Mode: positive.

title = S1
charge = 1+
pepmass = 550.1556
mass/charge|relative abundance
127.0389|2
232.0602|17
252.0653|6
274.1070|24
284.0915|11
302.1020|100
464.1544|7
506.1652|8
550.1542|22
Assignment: Ion formula probably C25H28NO13+. (p = 0.65). RT 318 s.
Assigned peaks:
- 550.1542 = C25H28NO13+ (precursor)
- 506.1652 = C24H28NO11+ (loss of CO2)
- 464.1544 = C22H26NO10+ (loss of C3H2O3)
- 302.1020 = C16H16NO5+
- 284.0915 = C16H14NO4+
- 274.1070 = C15H16NO4+
- 252.0653 = C15H10NO3+
- 232.0602 = C12H10NO4+

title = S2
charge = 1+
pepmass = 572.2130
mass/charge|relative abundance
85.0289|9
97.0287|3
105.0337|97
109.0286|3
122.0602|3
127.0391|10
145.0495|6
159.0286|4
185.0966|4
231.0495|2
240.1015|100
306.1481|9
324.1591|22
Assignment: Formula candidates: C29H34NO11+ 0.67. Assuming C29H34NO11+: main product ions: 324.1591 C20H22NO3+, 306.1481 C20H20NO2+, 240.1015 C15H14NO2+, 185.0966 C13H13O+, 159.0286 C6H7O5+, 145.0495 C6H9O4+, 127.0391 C6H7O3+, 105.0337 C7H5O+, 85.0289 C4H5O2+. RT 319 s.

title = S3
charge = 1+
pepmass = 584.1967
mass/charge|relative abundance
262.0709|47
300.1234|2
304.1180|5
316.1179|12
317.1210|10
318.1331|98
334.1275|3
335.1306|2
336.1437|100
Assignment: Ion formula probably C26H34NO14+. (p = 0.73). RT 320 s.
Assigned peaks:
- 336.1437 = C17H22NO6+
- 318.1331 = C17H20NO5+
- 317.1210 = C24H15N+•
- 316.1179 = C17H18NO5+
- 304.1180 = C16H18NO5+
- 262.0709 = C13H12NO5+

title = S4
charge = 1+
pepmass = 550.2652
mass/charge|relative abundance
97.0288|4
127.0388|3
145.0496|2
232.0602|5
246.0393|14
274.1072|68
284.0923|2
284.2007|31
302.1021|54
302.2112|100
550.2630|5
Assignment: Ion formula probably C28H40NO10+. A better scan would help confirm this. (p = 0.73). RT 323 s.
Assigned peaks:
- 550.2630 = C28H40NO10+ (precursor)
- 302.2112 = C19H28NO2+
- 302.1021 = C16H16NO5+
- 284.2007 = C19H26NO+
- 274.1072 = C15H16NO4+
- 246.0393 = C12H8NO5+
- 232.0602 = C12H10NO4+
Possible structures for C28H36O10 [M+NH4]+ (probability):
- CCC1OC(=O)C(COCC(O)COc2ccc(C(C)(C)c3ccc(OCC(O)CO)cc3)cc2)OC1=O 15%
- something else 85%

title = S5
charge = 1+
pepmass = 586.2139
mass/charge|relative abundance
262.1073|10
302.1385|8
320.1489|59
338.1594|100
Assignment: Ion formula probably C26H36NO14+. Another ion of the same compound would help confirm this. (p = 0.67). RT 325 s.
Assigned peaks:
- 338.1594 = C17H24NO6+
- 320.1489 = C17H22NO5+
- 302.1385 = C17H20NO4+
- 262.1073 = C14H16NO4+

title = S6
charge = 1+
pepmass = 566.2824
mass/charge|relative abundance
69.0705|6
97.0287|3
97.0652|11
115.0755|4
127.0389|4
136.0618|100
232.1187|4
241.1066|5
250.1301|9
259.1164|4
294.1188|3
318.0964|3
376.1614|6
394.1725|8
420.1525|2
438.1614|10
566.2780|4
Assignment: By mass alone: 97.0652 C6H9O+, 69.0705 C5H9+. RT 326 s.

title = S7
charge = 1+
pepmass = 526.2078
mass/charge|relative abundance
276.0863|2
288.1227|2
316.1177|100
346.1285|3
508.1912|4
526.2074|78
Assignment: Formula candidates: C28H32NO9+ 0.73. RT 326 s.

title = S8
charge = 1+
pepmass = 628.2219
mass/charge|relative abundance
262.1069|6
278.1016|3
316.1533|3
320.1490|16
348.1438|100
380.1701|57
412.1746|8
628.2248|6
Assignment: Formula candidates: C28H38NO15+ 0.35. RT 327 s.

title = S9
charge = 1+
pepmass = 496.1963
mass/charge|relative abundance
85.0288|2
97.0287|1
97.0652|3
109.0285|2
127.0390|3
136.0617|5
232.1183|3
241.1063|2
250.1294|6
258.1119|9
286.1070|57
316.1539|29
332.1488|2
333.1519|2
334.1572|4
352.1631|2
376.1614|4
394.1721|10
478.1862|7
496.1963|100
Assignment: Ion formula probably C27H30NO8+. (p = 0.51). RT 329 s.
Assigned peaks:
- 496.1963 = C27H30NO8+ (precursor)
- 478.1862 = C27H28NO7+ (loss of H2O)
- 316.1539 = C18H22NO4+
- 286.1070 = C16H16NO4+
- 258.1119 = C15H16NO3+
- 250.1294 = C10H20NO6+
- 241.1063 = C12H17O5+
- 232.1183 = C10H18NO5+
- 127.0390 = C6H7O3+
- 97.0652 = C6H9O+

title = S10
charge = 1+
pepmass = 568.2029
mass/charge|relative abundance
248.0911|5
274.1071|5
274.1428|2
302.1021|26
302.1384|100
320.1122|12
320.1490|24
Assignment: Ion C26H34NO13+, likely [M+H]+ of C26H33NO13; structure open. (p = 0.81). RT 329 s.
Assigned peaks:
- 320.1490 = C17H22NO5+
- 320.1122 = C16H18NO6+
- 302.1384 = C17H20NO4+
- 302.1021 = C16H16NO5+
- 274.1071 = C15H16NO4+
- 248.0911 = C13H14NO4+

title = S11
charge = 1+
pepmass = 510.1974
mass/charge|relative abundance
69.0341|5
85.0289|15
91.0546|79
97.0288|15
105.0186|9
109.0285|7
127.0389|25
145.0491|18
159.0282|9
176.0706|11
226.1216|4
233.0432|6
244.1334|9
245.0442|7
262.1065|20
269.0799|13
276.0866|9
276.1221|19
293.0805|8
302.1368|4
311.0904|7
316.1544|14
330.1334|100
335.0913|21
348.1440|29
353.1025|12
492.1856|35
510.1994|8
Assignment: Ion formula probably C24H32NO11+. (p = 0.87). RT 334 s.
Assigned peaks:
- 510.1994 = C24H32NO11+ (precursor)
- 492.1856 = C24H30NO10+ (loss of H2O)
- 348.1440 = C18H22NO6+
- 330.1334 = C18H20NO5+
- 316.1544 = C18H22NO4+
- 276.1221 = C15H18NO4+
- 276.0866 = C14H14NO5+
- 269.0799 = C16H13O4+
- 262.1065 = C14H16NO4+
- 245.0442 = C13H9O5+
- 244.1334 = C15H18NO2+
- 176.0706 = C10H10NO2+
- 159.0282 = C6H7O5+
- 145.0491 = C6H9O4+
- 127.0389 = C6H7O3+
- 109.0285 = C6H5O2+
- 105.0186 = C3H5O4+
- 97.0288 = C5H5O2+
- 91.0546 = C7H7+
- 85.0289 = C4H5O2+
- 69.0341 = C4H5O+

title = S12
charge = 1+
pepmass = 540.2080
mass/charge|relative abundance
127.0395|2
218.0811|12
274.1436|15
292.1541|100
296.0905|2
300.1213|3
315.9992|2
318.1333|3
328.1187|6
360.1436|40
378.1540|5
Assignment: Ion C25H34NO12+, likely [M+H]+ of C25H33NO12; structure open. (p = 0.82). RT 337 s.
Assigned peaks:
- 378.1540 = C19H24NO7+
- 360.1436 = C19H22NO6+
- 328.1187 = C18H18NO5+
- 292.1541 = C16H22NO4+
- 274.1436 = C16H20NO3+
- 218.0811 = C12H12NO3+

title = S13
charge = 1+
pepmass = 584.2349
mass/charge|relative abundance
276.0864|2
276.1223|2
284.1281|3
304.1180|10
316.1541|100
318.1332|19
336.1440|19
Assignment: Ion formula probably C27H38NO13+. (p = 0.55). RT 340 s.
Assigned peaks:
- 336.1440 = C17H22NO6+
- 318.1332 = C17H20NO5+
- 316.1541 = C18H22NO4+
- 304.1180 = C16H18NO5+

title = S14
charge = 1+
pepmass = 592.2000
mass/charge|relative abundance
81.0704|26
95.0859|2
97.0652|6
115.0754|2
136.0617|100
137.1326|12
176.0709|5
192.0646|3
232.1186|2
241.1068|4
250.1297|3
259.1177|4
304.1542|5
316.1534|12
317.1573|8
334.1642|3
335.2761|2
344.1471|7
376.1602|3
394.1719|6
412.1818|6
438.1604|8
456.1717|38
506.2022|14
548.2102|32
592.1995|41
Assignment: Losses from the precursor: CO2 to 548.2102, C3H2O3 to 506.2022. By mass alone: 137.1326 C10H17+, 97.0652 C6H9O+, 81.0704 C6H9+. RT 345 s.

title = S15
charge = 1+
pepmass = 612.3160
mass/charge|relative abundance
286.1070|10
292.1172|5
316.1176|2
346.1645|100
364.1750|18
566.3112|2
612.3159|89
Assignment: Formula candidates: C34H46NO9+ 0.74. The first would be C34H45NO9 as [M+H]+. Assuming C34H46NO9+: fragment formulas: 364.1750 C19H26NO6+, 346.1645 C19H24NO5+, 292.1172 C15H18NO5+, 286.1070 C16H16NO4+. RT 354 s.

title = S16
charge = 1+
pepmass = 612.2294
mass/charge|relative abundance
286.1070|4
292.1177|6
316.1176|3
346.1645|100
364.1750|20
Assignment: Ion C28H38NO14+, likely [M+H]+ of C28H37NO14; structure open. (p = 0.79). RT 355 s.
Assigned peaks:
- 364.1750 = C19H26NO6+
- 346.1645 = C19H24NO5+
- 292.1177 = C15H18NO5+
Possible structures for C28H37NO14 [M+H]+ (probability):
- C=C(C)C(Cc1c(OC)c2cc(OC)c(OC)c(OC)c2n(C)c1=O)OC1OC(COC(=O)CC(=O)O)C(O)C(O)C1O (in silico) 11%
- something else 89%

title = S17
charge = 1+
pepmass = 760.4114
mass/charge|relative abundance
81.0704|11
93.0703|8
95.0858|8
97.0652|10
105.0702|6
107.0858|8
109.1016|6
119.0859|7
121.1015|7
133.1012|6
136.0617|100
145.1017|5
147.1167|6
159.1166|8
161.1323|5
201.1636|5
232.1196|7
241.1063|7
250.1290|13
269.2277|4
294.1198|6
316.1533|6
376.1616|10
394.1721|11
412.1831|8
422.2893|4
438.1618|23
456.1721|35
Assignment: By mass alone: 159.1166 C12H15+, 147.1167 C11H15+, 133.1012 C10H13+, 121.1015 C9H13+, 119.0859 C9H11+, 109.1016 C8H13+, 107.0858 C8H11+, 105.0702 C8H9+, 97.0652 C6H9O+, 95.0858 C7H11+, 93.0703 C7H9+, 81.0704 C6H9+. RT 358 s.

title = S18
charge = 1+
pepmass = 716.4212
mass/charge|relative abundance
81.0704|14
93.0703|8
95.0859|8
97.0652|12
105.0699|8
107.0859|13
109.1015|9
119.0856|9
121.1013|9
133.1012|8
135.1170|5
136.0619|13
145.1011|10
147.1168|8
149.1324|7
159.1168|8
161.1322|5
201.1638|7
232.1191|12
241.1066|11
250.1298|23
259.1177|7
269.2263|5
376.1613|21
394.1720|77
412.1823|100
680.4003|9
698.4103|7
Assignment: Formula candidates: C36H62NO13+ 0.77. Assuming C36H62NO13+: fragments: 698.4103 C36H60NO12+, 680.4003 C36H58NO11+, 412.1823 C16H30NO11+, 394.1720 C16H28NO10+, 376.1613 C16H26NO9+, 269.2263 C20H29+, 259.1177 C12H19O6+, 250.1298 C10H20NO6+, 241.1066 C12H17O5+, 232.1191 C10H18NO5+, 201.1638 C15H21+, 161.1322 C12H17+, 159.1168 C12H15+, 149.1324 C11H17+, 147.1168 C11H15+, 145.1011 C11H13+, 135.1170 C10H15+, 133.1012 C10H13+, 121.1013 C9H13+, 119.0856 C9H11+, 109.1015 C8H13+, 107.0859 C8H11+, 105.0699 C8H9+, 97.0652 C6H9O+, 95.0859 C7H11+, 93.0703 C7H9+, 81.0704 C6H9+. RT 360 s.

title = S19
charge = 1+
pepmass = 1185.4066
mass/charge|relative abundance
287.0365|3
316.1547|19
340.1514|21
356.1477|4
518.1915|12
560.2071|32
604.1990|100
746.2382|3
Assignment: Ion formula C54H70N2NaO26+; adduct and structure open. Another ion of the same compound would help confirm this. Some main peaks are unassigned, so the spectrum may be mixed. RT 360 s.

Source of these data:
Source: Ptelea trifoliata
MS platform: Orbitrap Fusion
Run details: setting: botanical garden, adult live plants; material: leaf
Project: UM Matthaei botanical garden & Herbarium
Keywords: Plant peptides
MassIVE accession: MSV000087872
